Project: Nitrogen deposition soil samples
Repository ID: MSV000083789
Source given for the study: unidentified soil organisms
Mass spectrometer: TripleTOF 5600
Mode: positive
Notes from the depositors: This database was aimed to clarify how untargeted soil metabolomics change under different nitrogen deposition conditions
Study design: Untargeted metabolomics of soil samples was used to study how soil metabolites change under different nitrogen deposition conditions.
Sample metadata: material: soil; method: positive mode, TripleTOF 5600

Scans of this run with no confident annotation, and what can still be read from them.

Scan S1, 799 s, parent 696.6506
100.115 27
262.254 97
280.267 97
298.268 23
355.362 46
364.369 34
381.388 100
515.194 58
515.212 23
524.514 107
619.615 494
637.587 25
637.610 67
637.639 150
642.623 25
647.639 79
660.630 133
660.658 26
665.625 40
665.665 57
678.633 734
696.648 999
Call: Ion formula C43H86NO5+; adduct and structure open.

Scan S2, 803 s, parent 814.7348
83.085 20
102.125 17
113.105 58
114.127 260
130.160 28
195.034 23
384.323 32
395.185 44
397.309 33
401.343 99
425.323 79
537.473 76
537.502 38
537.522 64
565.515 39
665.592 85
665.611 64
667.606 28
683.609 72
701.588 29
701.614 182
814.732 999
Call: Low-mass fragments fit 130.160 C8H20N+, 114.127 C7H16N+, 83.085 C6H11+. Formula: undetermined. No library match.

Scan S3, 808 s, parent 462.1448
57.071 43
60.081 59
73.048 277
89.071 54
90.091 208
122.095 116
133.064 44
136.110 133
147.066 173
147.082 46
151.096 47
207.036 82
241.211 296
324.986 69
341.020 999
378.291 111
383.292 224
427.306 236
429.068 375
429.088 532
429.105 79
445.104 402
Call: Low-mass fragments fit 90.091 C4H12NO+, 89.071 C3H9N2O+, 60.081 C3H10N+. Formula: undetermined. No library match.

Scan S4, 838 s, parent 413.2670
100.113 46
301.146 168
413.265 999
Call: Best ion formula, uncertain: C24H38NaO4+. This scan alone may not settle the call.

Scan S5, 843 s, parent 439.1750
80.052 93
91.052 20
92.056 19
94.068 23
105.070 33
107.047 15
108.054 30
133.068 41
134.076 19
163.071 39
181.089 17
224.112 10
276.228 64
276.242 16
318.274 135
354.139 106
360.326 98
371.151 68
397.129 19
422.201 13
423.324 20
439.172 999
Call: Precursor loses C3H6 to 397.129. Low-mass fragments fit 105.070 C8H9+. Formula: undetermined. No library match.

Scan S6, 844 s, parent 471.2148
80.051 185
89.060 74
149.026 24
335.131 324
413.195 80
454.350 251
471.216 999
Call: Low-mass fragments fit 89.060 C4H9O2+, 80.051 C5H6N+. Possible markers: 89.060 (polyethylene glycol unit). Formula: undetermined. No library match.

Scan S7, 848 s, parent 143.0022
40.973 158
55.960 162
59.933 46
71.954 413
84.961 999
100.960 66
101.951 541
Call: Reads as inorganic or metal-containing ion. Confidence 0.80.

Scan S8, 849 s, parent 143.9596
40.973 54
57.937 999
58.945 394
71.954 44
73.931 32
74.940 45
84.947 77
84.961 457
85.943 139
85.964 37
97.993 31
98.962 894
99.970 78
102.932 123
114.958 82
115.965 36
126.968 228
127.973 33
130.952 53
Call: Reads as inorganic or metal-containing ion. Confidence 0.80.
